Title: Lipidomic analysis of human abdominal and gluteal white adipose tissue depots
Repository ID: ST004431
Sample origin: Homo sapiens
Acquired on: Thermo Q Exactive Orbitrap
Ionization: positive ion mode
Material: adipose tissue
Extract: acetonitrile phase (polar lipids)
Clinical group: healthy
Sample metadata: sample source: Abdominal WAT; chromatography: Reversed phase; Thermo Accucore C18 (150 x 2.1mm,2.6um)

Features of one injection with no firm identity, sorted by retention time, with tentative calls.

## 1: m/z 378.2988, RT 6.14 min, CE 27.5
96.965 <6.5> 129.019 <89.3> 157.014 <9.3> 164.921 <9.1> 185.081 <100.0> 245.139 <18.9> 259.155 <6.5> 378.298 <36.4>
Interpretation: Small ions: 157.014 C6H5O5+, 129.019 C5H5O4+. The spectrum may be mixed.

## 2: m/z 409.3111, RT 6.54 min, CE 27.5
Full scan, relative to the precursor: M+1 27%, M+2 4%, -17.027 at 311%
69.071 <18.8>[C5H9+] 80.949 <26.0> 81.071 <28.0>[C6H9+] 89.060 <22.4> 90.977 <71.2> 95.086 <19.2>[C7H11+] 96.965 <24.2> 109.102 <46.2>[C8H13+] 123.117 <20.4>[C9H15+] 126.055 <28.5> 135.117 <24.6>[C10H15+] 143.082 <100.0> 151.076 <92.3>[C9H11O2+] 164.921 <24.2> 191.107 <37.8>[C12H15O2+] 203.107 <55.7>[C13H15O2+] 203.180 <22.2>[C15H23+] 409.311 <58.6>[precursor]
Interpretation: Ion formula probably C28H41O2+. The call may need more than this one scan.

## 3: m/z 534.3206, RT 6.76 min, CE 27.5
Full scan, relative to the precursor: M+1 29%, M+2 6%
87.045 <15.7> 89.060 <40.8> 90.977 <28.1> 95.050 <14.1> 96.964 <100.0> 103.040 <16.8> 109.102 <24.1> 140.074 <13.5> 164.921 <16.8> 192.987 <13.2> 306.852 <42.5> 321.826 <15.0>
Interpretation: Small ions: 109.102 C8H13+, 103.040 C4H7O3+, 95.050 C6H7O+, 89.060 C4H9O2+, 87.045 C4H7O2+. Commonly read as 89.060 (polyethylene glycol unit), though other structures fit.

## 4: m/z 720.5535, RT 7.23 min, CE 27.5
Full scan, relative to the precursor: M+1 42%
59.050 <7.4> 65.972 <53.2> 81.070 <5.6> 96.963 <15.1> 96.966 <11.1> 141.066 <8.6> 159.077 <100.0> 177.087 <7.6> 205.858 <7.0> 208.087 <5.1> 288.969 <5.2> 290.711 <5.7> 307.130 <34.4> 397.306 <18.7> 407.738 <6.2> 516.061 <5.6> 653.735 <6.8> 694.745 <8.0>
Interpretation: Small ions: 159.077 C6H11N2O3+, 141.066 C6H9N2O2+, 81.070 C6H9+.

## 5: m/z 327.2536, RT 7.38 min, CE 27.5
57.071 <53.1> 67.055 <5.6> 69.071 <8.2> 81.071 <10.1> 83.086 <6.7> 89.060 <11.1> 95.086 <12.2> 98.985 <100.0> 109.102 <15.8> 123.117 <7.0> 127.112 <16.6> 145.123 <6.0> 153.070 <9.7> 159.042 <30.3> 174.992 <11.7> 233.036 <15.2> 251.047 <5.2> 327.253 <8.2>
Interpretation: Ion formula probably C19H35O4+. May be an in-source fragment. The spectrum may be mixed.

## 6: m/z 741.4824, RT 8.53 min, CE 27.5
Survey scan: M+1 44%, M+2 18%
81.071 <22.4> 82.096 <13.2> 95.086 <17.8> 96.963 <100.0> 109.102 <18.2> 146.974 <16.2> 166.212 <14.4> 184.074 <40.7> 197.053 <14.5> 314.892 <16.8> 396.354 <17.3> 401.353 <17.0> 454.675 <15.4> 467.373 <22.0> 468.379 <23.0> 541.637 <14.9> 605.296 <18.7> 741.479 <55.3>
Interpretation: Small ions: 109.102 C8H13+, 95.086 C7H11+, 81.071 C6H9+.

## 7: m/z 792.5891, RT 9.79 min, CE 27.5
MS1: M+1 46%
86.097 <9.7>[C5H12N+] 146.982 <11.0> 184.074 <100.0>[C5H15NO4P+]
Interpretation: Probably PC O-38:6, C46H82NO7P, as [M+H]+.

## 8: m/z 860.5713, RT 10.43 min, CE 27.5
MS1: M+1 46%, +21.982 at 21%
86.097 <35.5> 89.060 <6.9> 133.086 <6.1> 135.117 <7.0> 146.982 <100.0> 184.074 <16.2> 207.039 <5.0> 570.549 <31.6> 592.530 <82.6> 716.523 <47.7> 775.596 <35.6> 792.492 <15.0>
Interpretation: Small ions: 135.117 C10H15+, 133.086 C6H13O3+, 89.060 C4H9O2+, 86.097 C5H12N+.

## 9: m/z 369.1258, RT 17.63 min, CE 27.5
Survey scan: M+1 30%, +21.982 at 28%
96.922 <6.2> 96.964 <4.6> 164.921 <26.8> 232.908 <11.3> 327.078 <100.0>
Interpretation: Ion C21H22O4P+, likely [M+H]+ of C21H21O4P; structure open.

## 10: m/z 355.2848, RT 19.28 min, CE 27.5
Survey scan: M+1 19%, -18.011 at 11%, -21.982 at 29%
57.071 <86.0>[C4H9+] 67.055 <18.8>[C5H7+] 69.071 <20.3>[C5H9+] 71.086 <36.7>[C5H11+] 81.071 <39.1>[C6H9+] 82.946 <89.2> 83.086 <22.8>[C6H11+] 85.102 <23.8>[C6H13+] 90.977 <100.0> 91.058 <23.2> 95.086 <32.4>[C7H11+] 97.102 <19.2>[C7H13+] 109.102 <24.8>[C8H13+] 127.112 <27.5>[C8H15O+] 155.143 <18.3>[C10H19O+] 158.964 <26.1> 285.011 <26.9> 355.283 <40.1>[precursor]
Interpretation: The ion is C21H39O4+. May be an in-source fragment.

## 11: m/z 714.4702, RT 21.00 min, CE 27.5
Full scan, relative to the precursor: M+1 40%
57.071 <96.9>[C4H9+] 58.074 <15.6> 71.086 <100.0>[C5H11+] 72.090 <11.9> 73.029 <13.5>[C3H5O2+] 83.086 <11.8>[C6H11+] 85.102 <70.8>[C6H13+] 86.105 <13.1> 86.991 <10.4> 96.963 <20.4> 96.966 <12.6> 99.117 <9.3>[C7H15+] 102.985 <16.4> 118.963 <17.4> 159.077 <16.3>[C6H11N2O3+] 307.129 <29.2> 313.275 <9.5>[C19H37O3+] 473.194 <13.3>[C24H29N2O8+]
Interpretation: Tentatively Antioxidant 697, CC(C)(C)c1cc(CCC(=O)OCCNC(=O)C(=O)NCCOC(=O)CCc2cc(C(C)(C)C)c(O)c(C(C)(C)C)c2)cc(C(C)(C)C)c1O (C40H60N2O8, [M+NH4]+). The call may need more than this one scan.
Structure candidates for C40H60N2O8 [M+NH4]+, most likely first: Antioxidant 697, CC(C)(C)c1cc(CCC(=O)OCCNC(=O)C(=O)NCCOC(=O)CCc2cc(C(C)(C)C)c(O)c(C(C)(C)C)c2)cc(C(C)(C)C)c1O, p=55%; not listed, p=45%

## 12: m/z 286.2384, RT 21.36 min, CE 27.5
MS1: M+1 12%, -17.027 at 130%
57.071 <17.8>[C4H9+] 71.086 <15.5>[C5H11+] 80.949 <12.5> 81.071 <30.9>[C6H9+] 82.946 <27.7> 95.086 <22.5>[C7H11+] 96.963 <19.4> 109.102 <13.6>[C8H13+] 123.117 <16.3>[C9H15+] 141.128 <18.0>[C9H17O+] 150.014 <15.1> 155.143 <13.1>[C10H19O+] 215.180 <14.4>[C16H23+ (H9NO3 lost)] 223.206 <27.4>[C15H27O+ (CH5NO2 lost)] 226.181 <20.1>[C13H24NO2+ (C3H8O lost)] 233.190 <31.1>[C16H25O+ (2 H2O + NH3 lost)] 251.201 <100.0>[C16H27O2+ (H2O + NH3 lost)] 269.211 <36.5>[C16H29O3+ (NH3 lost)]
Interpretation: Ion formula probably C16H32NO3+.

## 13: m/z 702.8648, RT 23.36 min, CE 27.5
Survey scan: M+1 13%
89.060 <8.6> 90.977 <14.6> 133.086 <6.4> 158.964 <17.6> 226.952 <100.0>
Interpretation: Small ions: 133.086 C6H13O3+, 89.060 C4H9O2+.

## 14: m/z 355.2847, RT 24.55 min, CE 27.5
57.071 <63.2>[C4H9+] 67.055 <13.5>[C5H7+] 69.071 <13.9>[C5H9+] 71.086 <32.3>[C5H11+] 81.071 <41.4>[C6H9+] 82.946 <100.0> 83.086 <22.1>[C6H11+] 85.102 <17.5>[C6H13+] 90.977 <94.2> 91.058 <20.0> 95.086 <46.2>[C7H11+] 103.076 <14.3>[C5H11O2+] 109.102 <21.1>[C8H13+] 127.112 <24.8>[C8H15O+] 155.143 <15.7>[C10H19O+] 158.964 <34.7> 285.010 <14.5> 355.283 <35.5>[precursor]
Interpretation: The ion is C21H39O4+. May be an in-source fragment. The spectrum may be mixed.

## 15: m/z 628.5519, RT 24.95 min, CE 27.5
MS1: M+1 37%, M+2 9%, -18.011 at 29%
57.071 <29.7>[C4H9+] 67.055 <17.6>[C5H7+] 69.071 <26.6>[C5H9+] 71.086 <33.3>[C5H11+] 81.071 <38.0>[C6H9+] 83.086 <27.6>[C6H11+] 85.102 <25.6>[C6H13+] 89.060 <73.3> 95.086 <50.6>[C7H11+] 96.964 <21.3> 97.102 <22.6>[C7H13+] 109.102 <39.2>[C8H13+] 123.117 <16.1>[C9H15+] 133.086 <65.1> 313.274 <100.0> 355.285 <53.7>[C21H39O4+] 575.504 <19.9>[C37H67O4+ (2 H2O + NH3 lost)] 593.515 <17.7>[C37H69O5+ (H2O + NH3 lost)]
Interpretation: The ion is C37H74NO6+. Likely class: Glycerolipids.

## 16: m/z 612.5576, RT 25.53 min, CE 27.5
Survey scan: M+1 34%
57.071 <34.3>[C4H9+] 67.055 <23.8>[C5H7+] 69.071 <25.4>[C5H9+] 71.086 <20.7>[C5H11+] 81.071 <35.7>[C6H9+] 83.086 <26.0>[C6H11+] 85.102 <20.4>[C6H13+] 91.058 <24.4> 95.086 <43.2>[C7H11+] 97.102 <27.3>[C7H13+] 109.102 <29.6>[C8H13+] 121.102 <20.0>[C9H13+] 123.117 <24.3>[C9H15+] 239.095 <21.5> 313.274 <100.0> 339.290 <90.4>[C21H39O3+] 355.071 <21.1> 577.520 <96.9>[C37H69O4+ (H2O + NH3 lost)]
Interpretation: Ion formula probably C37H74NO5+. Likely class: Glycerolipids.

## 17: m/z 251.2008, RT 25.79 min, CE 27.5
57.071 <10.1>[C4H9+] 59.050 <58.3>[C3H7O+] 81.071 <6.2>[C6H9+] 83.086 <7.0>[C6H11+] 89.060 <32.3> 95.050 <10.1>[C6H7O+] 95.086 <9.0>[C7H11+] 98.985 <100.0> 101.097 <27.7>[C6H13O+] 117.091 <11.3>[C6H13O2+] 133.086 <8.2> 137.096 <7.0>[C9H13O+] 153.070 <15.6> 159.042 <33.4> 191.105 <5.8> 233.036 <9.8> 233.190 <7.6>[C16H25O+ (H2O lost)] 251.201 <11.1>[precursor]
Interpretation: Ion C16H27O2+, likely [M+H]+ of C16H26O2; structure open. The spectrum may be mixed.
Structure candidates for C16H26O2 [M+H]+, most likely first: Sclareolide, CC1(C)CCCC2(C)C1CCC1(C)OC(=O)CC12, p=28%; 9,11,13-tetradecatrienyl acetate, C=CC=CC=CCCCCCCCCOC(C)=O, p=7%; not listed, p=65%

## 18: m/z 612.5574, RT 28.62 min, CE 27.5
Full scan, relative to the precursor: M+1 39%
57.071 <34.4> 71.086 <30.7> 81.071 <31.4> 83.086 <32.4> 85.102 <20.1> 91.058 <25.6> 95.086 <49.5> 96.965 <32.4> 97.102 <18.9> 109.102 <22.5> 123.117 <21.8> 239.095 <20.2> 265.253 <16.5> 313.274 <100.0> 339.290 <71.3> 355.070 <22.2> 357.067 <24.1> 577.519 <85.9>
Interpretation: The ion is C37H74NO5+.

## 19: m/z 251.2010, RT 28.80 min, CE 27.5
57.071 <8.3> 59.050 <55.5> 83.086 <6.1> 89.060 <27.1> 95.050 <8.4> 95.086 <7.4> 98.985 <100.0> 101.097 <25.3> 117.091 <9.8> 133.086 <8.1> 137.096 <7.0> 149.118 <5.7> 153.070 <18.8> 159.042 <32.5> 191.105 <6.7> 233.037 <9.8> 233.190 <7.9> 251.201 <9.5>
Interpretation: Ion C16H27O2+, likely [M+H]+ of C16H26O2; structure open. The spectrum may be mixed.

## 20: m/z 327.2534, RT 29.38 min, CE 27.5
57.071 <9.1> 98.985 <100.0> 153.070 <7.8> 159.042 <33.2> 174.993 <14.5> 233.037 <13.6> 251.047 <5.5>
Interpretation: The ion is C19H35O4+. May be an in-source fragment. Much of the strong signal is not assigned to this ion. The spectrum may be mixed.

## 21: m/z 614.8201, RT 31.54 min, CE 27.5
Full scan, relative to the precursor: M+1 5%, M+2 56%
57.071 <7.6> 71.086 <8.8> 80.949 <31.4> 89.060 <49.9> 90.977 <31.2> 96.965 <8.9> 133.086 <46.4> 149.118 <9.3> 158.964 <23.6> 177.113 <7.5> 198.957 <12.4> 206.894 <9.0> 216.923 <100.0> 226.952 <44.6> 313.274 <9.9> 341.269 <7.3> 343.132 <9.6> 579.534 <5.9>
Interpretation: Reads as salt cluster ion (C7H7O14Cl2Na10+).

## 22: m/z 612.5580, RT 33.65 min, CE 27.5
57.071 <44.1>[C4H9+] 69.071 <26.6>[C5H9+] 71.086 <21.1>[C5H11+] 73.029 <20.1>[C3H5O2+] 80.948 <26.0> 83.086 <43.5>[C6H11+] 87.045 <21.0>[C4H7O2+] 89.060 <30.7> 95.086 <22.6>[C7H11+] 96.964 <93.6> 109.102 <33.3>[C8H13+] 133.087 <31.1> 313.274 <100.0> 333.967 <22.5> 339.290 <73.2>[C21H39O3+] 417.245 <21.3> 530.085 <20.1> 577.520 <57.3>[C37H69O4+ (H2O + NH3 lost)]
Interpretation: The ion is C37H74NO5+. Likely class: Glycerolipids. The spectrum may be mixed.

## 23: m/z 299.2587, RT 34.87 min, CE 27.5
57.071 <41.9>[C4H9+] 67.055 <43.1>[C5H7+] 69.071 <71.3>[C5H9+] 71.086 <63.8>[C5H11+] 81.071 <65.4>[C6H9+] 83.086 <81.7>[C6H11+] 93.070 <24.4>[C7H9+] 95.086 <100.0>[C7H11+] 96.964 <71.5> 97.102 <74.7>[C7H13+] 107.086 <30.0>[C8H11+] 109.102 <71.5>[C8H13+] 121.102 <28.6>[C9H13+] 123.117 <33.5>[C9H15+] 127.076 <27.2>[C7H11O2+] 137.133 <30.3>[C10H17+] 155.143 <34.5>[C10H19O+] 164.921 <72.3>
Interpretation: Ion C18H35O3+, likely [M+H]+ of C18H34O3; structure open. The spectrum may be mixed.
